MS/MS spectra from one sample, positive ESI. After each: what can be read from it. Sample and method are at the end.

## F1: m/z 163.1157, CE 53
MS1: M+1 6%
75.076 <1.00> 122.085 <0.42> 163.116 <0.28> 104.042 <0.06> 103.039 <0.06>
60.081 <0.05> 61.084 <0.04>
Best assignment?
Composition C7H16NO3+; not identified further. The selected precursor is its M+1 isotope peak. Retention time: 10.3 min.

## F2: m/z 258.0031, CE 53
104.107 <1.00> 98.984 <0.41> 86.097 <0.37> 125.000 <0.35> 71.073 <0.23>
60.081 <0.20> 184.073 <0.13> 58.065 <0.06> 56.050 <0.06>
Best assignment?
By mass alone: 56.050 C3H6N+. The spectrum may be mixed. Retention time: 13.5 min.

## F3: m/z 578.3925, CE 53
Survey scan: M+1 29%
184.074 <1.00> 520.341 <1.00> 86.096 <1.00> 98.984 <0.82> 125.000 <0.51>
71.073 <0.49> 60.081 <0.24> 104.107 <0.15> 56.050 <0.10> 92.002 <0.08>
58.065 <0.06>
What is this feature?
By mass alone: 104.107 C5H14NO+, 86.096 C5H12N+, 60.081 C3H10N+, 58.065 C3H8N+, 56.050 C3H6N+. Retention time: 9.0 min.

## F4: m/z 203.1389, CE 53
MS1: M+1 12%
100.076 <1.00>(C5H10NO+) 203.139 <0.39>(C9H19N2O3+ precursor) 126.091 <0.08>(C7H12NO+ loss of C2H7NO2) 58.065 <0.07>(C3H8N+) 186.113 <0.07>(C9H16NO3+ loss of NH3)
72.044 <0.07>(C3H6NO+) 140.107 <0.06>(C8H14NO+ loss of CH5NO2) 98.060 <0.06>(C5H8NO+) 70.065 <0.04>(C4H8N+)
Best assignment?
Tentatively N-Acetylisoputreanine, CC(=O)NCCCNCCCC(=O)O (C9H18N2O3, [M+H]+). Class: Carboxylic acids and derivatives. Confidence 0.67. Retention time: 9.7 min.
Ranked candidates for C9H18N2O3 [M+H]+: 0.67 N-Acetylisoputreanine, CC(=O)NCCCNCCCC(=O)O | 0.33 something else

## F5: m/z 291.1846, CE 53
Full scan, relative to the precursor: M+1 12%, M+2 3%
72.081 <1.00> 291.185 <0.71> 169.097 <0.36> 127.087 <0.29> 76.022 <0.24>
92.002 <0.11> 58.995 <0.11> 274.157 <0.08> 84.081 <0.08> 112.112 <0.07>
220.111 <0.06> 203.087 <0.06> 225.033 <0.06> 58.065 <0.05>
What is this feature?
By mass alone: 127.087 C6H11N2O+, 112.112 C7H14N+, 84.081 C5H10N+, 72.081 C4H10N+, 58.065 C3H8N+. Ranked ion formulas (unconfirmed): C12H27N4O2S+, score 0.22. Retention time: 18.2 min.

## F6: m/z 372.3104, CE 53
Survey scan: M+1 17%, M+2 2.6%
67.054 <1.00>(C5H7+) 81.070 <0.68>(C6H9+) 263.238 <0.64>(C18H31O+) 95.086 <0.44>(C7H11+) 79.054 <0.36>(C6H7+)
55.055 <0.33>(C4H7+) 245.227 <0.31>(C18H29+) 337.274 <0.28>(C21H37O3+ loss of H2O + NH3) 92.004 <0.24> 91.054 <0.21>(C7H7+)
69.070 <0.18>(C5H9+) 93.070 <0.14>(C7H9+) 109.101 <0.12>(C8H13+) 121.101 <0.10>(C9H13+)
Which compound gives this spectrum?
A weak lead: MG 18:2, C21H38O4, [M+NH4]+. Confidence 0.50. Retention time: 12.3 min.

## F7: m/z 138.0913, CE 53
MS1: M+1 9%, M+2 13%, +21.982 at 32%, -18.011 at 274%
121.065 <1.00>(C8H9O+ loss of NH3) 95.060 <0.57> 103.054 <0.27>(C8H7+ loss of H2O + NH3) 138.093 <0.19>(C8H12NO+ precursor) 68.050 <0.19>(C4H6N+ loss of C4H6O)
95.050 <0.17>(C6H7O+ loss of C2H5N) 109.076 <0.17> 91.054 <0.16>(C7H7+ loss of CH5NO) 93.070 <0.15>(C7H9+ loss of CH3NO) 105.045 <0.11>
96.995 <0.10> 96.011 <0.10> 91.107 <0.09> 109.148 <0.09>
Which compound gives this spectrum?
Ion C8H12NO+, likely [M+H]+ of C8H11NO; structure open. A better scan would help confirm this. Confidence 0.92. Retention time: 13.3 min.
Ranked candidates for C8H11NO [M+H]+: 0.35 Tyramine, NCCc1ccc(O)cc1 | 0.04 m-Tyramine, NCCc1cccc(O)c1 | 0.03 2-(2-aminoethyl)phenol, NCCc1ccccc1O | 0.58 something else

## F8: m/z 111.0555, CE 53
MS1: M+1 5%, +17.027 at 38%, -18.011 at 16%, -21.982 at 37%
111.056 <1.00>(C5H7N2O+ precursor) 82.053 <0.70> 83.061 <0.47>(C4H7N2+ loss of CO) 81.045 <0.14>(C4H5N2+ loss of CH2O) 70.065 <0.09>
100.029 <0.07> 56.050 <0.06>(C3H6N+ loss of C2HNO) 55.055 <0.06>(C4H7+ loss of CN2O)
What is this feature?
Likely Imidazole-4-acetaldehyde, O=CCc1c[nH]cn1 (C5H6N2O, [M+H]+). Class: Azoles. Confidence 0.82. Retention time: 17.4 min.
Ranked candidates for C5H6N2O [M+H]+: 0.82 Imidazole-4-acetaldehyde, O=CCc1c[nH]cn1 | 0.18 something else

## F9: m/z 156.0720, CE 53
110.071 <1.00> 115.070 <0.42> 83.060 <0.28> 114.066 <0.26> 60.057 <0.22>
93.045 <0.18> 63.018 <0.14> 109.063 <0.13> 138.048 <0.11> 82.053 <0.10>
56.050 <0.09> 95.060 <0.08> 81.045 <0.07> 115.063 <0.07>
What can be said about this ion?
By mass alone: 95.060 C5H7N2+, 83.060 C4H7N2+, 81.045 C4H5N2+. The spectrum may be mixed. Retention time: 16.8 min.

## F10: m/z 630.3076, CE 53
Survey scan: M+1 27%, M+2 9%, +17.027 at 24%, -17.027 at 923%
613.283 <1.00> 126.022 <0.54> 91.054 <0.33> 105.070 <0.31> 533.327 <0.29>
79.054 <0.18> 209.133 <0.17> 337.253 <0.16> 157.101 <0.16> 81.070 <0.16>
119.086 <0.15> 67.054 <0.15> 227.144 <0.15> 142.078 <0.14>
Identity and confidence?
Losses from the precursor: NH3 to 613.283. By mass alone: 157.101 C12H13+, 119.086 C9H11+, 105.070 C8H9+, 91.054 C7H7+, 81.070 C6H9+, 79.054 C6H7+, 67.054 C5H7+. Ranked ion formulas (unconfirmed): C34H48NO8S+, score 0.23. Retention time: 9.2 min.

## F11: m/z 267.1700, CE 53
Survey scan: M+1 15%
137.060 <1.00>(C8H9O2+ from *Cc1ccc(O)c(OC)c1) 72.081 <0.59>(C4H10N+ from *CCCCN) 267.171 <0.59>(C14H23N2O3+ precursor) 122.036 <0.35>(C7H6O2+•) 94.042 <0.28>(C6H6O+•)
250.143 <0.24>(C14H20NO3+ loss of NH3) 179.071 <0.08>(C10H11O3+ from *C(=O)CCc1ccc(O)c(OC)c1) 91.055 <0.05>(C7H7+ benzyl/tropylium) 66.047 <0.04>
Identity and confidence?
Likely COc1cc(CCC(=O)NCCCCN)ccc1O (C14H22N2O3, [M+H]+). Class: Phenols. Confidence 0.74. Retention time: 8.8 min.
Ranked candidates for C14H22N2O3 [M+H]+: 0.74 COc1cc(CCC(=O)NCCCCN)ccc1O | 0.26 something else

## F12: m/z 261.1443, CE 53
86.097 <1.00>(C5H12N+) 84.044 <0.37>(C4H6NO+) 261.144 <0.31>(C11H21N2O5+ precursor) 148.061 <0.17>(C5H10NO4+) 243.154 <0.14>
83.060 <0.14>(C4H7N2+) 87.100 <0.11> 56.050 <0.11>(C3H6N+) 244.139 <0.09> 85.048 <0.09>
60.045 <0.08>(C2H6NO+) 220.137 <0.07> 130.050 <0.05>(C5H8NO3+) 132.102 <0.05>(C6H14NO2+)
Annotation?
Likely Leu-Glu, CC(C)CC(N)C(=O)NC(CCC(=O)O)C(=O)O or a close isomer (C11H20N2O5, [M+H]+). Class: Carboxylic acids and derivatives. Confidence 0.82. The spectrum may be mixed. Retention time: 9.8 min.
Ranked candidates for C11H20N2O5 [M+H]+: 0.82 Leu-Glu, CC(C)CC(N)C(=O)NC(CCC(=O)O)C(=O)O | 0.18 something else

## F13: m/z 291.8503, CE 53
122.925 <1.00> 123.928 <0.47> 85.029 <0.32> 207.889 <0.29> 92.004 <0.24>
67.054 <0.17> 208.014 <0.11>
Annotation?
Reads as inorganic or metal-containing ion. Confidence 0.80. Retention time: 10.8 min.

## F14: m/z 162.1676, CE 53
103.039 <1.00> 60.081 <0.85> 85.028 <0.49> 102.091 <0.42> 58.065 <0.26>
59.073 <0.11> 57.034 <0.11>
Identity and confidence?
Unassigned. The spectrum may be mixed. Retention time: 9.3 min.

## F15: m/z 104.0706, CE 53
60.081 <1.00>(C3H10N+ loss of CO2) 58.065 <0.46>(C3H8N+ loss of CH2O2) 59.073 <0.05> 104.071 <0.04>(C4H10NO2+ precursor)
What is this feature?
Ion C4H10NO2+, likely [M+H]+ of C4H9NO2; structure open. Confidence 0.74. The spectrum may be mixed. Retention time: 8.0 min.

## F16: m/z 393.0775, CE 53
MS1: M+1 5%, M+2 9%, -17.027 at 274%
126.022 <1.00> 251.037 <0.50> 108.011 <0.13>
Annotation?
Ranked ion formulas (unconfirmed): C17H18ClN4O3S+, score 0.11. Retention time: 11.0 min.

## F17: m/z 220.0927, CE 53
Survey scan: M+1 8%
140.034 <1.00>(C6H6NO3+ loss of CH8N2O2) 87.055 <1.00>(C3H7N2O+) 70.029 <0.58>(C3H4NO+) 88.039 <0.44>(C3H6NO2+) 203.065 <0.43>
186.040 <0.38> 85.040 <0.36>(C3H5N2O+) 83.013 <0.36>(C4H3O2+) 122.024 <0.32>(C6H4NO2+ loss of CH10N2O3) 116.034 <0.31>(C4H6NO3+)
161.056 <0.21>(C5H9N2O4+ loss of C2H5NO) 143.045 <0.21>(C5H7N2O3+ loss of C2H7NO2) 60.045 <0.21>(C2H6NO+) 202.082 <0.20>(C7H12N3O4+ loss of H2O)
Which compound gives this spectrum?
[M+H]+ of C7H13N3O5; a weak lead is Asparaginyl-Serine, NC(=O)CC(N)C(=O)NC(CO)C(=O)O or something close to it. Class: Carboxylic acids and derivatives. Confidence 0.65. Retention time: 13.8 min.
Ranked candidates for C7H13N3O5 [M+H]+: 0.65 Asparaginyl-Serine, NC(=O)CC(N)C(=O)NC(CO)C(=O)O | 0.35 something else

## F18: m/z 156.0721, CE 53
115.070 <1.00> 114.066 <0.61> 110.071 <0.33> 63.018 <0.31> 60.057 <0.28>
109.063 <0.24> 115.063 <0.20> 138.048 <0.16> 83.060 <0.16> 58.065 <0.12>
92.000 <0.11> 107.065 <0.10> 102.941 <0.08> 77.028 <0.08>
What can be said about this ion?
By mass alone: 83.060 C4H7N2+. Retention time: 18.8 min.

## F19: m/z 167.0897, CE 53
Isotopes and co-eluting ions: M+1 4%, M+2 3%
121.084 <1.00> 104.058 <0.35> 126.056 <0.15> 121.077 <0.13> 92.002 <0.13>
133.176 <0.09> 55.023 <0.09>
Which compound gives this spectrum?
Best ion formula, uncertain: C9H12NO2+. The selected precursor is its M+1 isotope peak. Retention time: 17.2 min.

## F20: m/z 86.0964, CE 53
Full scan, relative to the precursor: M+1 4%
86.096 <1.00>(C5H12N+ precursor) 69.070 <0.42>(C5H9+ loss of NH3) 58.065 <0.41>(C3H8N+ loss of C2H4) 57.058 <0.21> 69.034 <0.19>
68.050 <0.18> 56.050 <0.16>(C3H6N+ loss of C2H6) 53.002 <0.13>
Identity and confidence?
Ion C5H12N+, likely [M+H]+ of C5H11N; structure open. Confidence 0.75. Retention time: 11.4 min.

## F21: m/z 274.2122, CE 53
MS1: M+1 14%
84.081 <1.00>(C5H10N+) 274.213 <0.45>(C13H28N3O3+ precursor) 56.050 <0.13>(C3H6N+) 70.065 <0.07>(C4H8N+) 175.144 <0.07>(C8H19N2O2+ loss of C5H9NO)
67.054 <0.07>(C5H7+) 72.081 <0.05>(C4H10N+) 195.124 <0.04>
What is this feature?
Ion C13H28N3O3+, likely [M+H]+ of C13H27N3O3; structure open. Class: Carboxylic acids and derivatives. Confidence 0.73. Retention time: 16.3 min.
Ranked candidates for C13H27N3O3 [M+H]+: 0.12 CC(C)C(NC(=O)C(N)CCCCN(C)C)C(=O)O (in silico) | 0.03 2-amino-6-(7-aminoheptanoylamino)hexanoic acid, NCCCCCCC(=O)NCCCCC(N)C(=O)O | 0.85 something else

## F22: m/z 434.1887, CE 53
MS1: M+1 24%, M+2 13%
434.189 <1.00>(C17H32N5O4S2+ precursor) 72.081 <0.29>(C4H10N+) 127.087 <0.21>(C6H11N2O+) 169.097 <0.16>(C8H13N2O2+) 84.081 <0.15>(C5H10N+)
74.006 <0.12>(C2H4NS+) 70.065 <0.12>(C4H8N+) 201.069 <0.09> 112.112 <0.09>(C7H14N+) 58.066 <0.07>(C3H8N+)
112.039 <0.07>(C5H6NO2+) 76.022 <0.07>(C2H6NS+) 159.059 <0.06>(C6H11N2OS+) 99.056 <0.06>(C4H7N2O+)
What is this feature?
Best ion formula, uncertain: C17H32N5O4S2+. Confidence 0.64. Retention time: 10.2 min.

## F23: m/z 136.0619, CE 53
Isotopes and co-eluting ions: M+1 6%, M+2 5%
136.062 <1.00>(C5H6N5+ precursor) 119.036 <0.28>(C5H3N4+ loss of NH3) 92.025 <0.09>(C4H2N3+ loss of CH4N2) 92.002 <0.05> 94.040 <0.05>(C4H4N3+ loss of CH2N2)
91.054 <0.04> 127.885 <0.03> 82.012 <0.03> 85.921 <0.03> 56.009 <0.03>
What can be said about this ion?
Composition C5H6N5+; not identified further. A better scan would help confirm this. Confidence 0.98. Retention time: 17.5 min.

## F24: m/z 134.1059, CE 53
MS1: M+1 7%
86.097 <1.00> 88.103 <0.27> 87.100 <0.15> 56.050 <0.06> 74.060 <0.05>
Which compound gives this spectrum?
By mass alone: 86.097 C5H12N+. Retention time: 8.6 min.

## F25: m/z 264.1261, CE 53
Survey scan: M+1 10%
85.028 <1.00>(C4H5O2+) 264.126 <0.68>(C11H22NO4S+ precursor) 75.026 <0.32>(C3H7S+) 61.011 <0.16>(C2H5S+) 60.081 <0.11>(C3H10N+)
84.081 <0.07>(C5H10N+)
What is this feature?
Composition C11H22NO4S+; not identified further. Class: Fatty Acyls. Confidence 0.97. Retention time: 7.3 min.
Ranked candidates for C11H21NO4S [M+H]+: 0.30 CSCCC(=O)OC(CC(=O)[O-])C[N+](C)(C)C | 0.70 something else

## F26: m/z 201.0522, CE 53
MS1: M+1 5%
98.984 <1.00>(H4O4P+) 160.076 <0.28> 127.016 <0.18>(C2H8O4P+ loss of C3H6O2) 115.054 <0.07> 117.057 <0.05>
What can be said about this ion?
Composition C5H14O6P+; not identified further. A better scan would help confirm this. Confidence 0.96. Retention time: 9.5 min.
Ranked candidates for C5H13O6P [M+H]+: 0.35 2,3-dihydroxypropyl ethyl hydrogen phosphate, CCOP(=O)(O)OCC(O)CO | 0.05 1,5-dihydroxypentan-3-yl dihydrogen phosphate, O=P(O)(O)OC(CCO)CCO | 0.60 something else

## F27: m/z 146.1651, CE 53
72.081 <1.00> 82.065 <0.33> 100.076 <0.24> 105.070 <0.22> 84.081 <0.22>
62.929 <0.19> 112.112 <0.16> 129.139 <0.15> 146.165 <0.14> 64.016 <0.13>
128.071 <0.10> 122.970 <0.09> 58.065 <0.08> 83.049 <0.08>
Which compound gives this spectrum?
Likely spermidine, NCCCCNCCCN or a close isomer (C7H19N3, [M+H]+). The spectrum may be mixed. Retention time: 18.6 min.

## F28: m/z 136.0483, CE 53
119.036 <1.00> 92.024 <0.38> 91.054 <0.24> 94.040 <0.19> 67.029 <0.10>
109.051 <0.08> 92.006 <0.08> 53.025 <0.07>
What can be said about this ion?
By mass alone: 94.040 C4H4N3+, 92.024 C4H2N3+, 67.029 C3H3N2+. The spectrum may be mixed. Retention time: 17.9 min.

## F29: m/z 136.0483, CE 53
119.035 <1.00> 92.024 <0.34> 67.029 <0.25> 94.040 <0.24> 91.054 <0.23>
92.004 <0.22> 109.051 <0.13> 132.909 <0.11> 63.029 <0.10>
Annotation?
Composition C4H7N3NaO+; not identified further. This ion alone may not settle the call. The spectrum may be mixed. Retention time: 17.1 min.

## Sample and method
Organism or sample type: Mus musculus
Mass spectrometer: Thermo Q Exactive Orbitrap
Treatment: vehicle (saline)
Time: 4 h after injection
Material: duodenum intestinal content
Sample metadata: sample source: Intestinal content; treatment group: Vehicle; chromatography: HILIC; Merck SeQuant ZIC-HILIC (150 x 2.1 mm, 5 µm)
Study: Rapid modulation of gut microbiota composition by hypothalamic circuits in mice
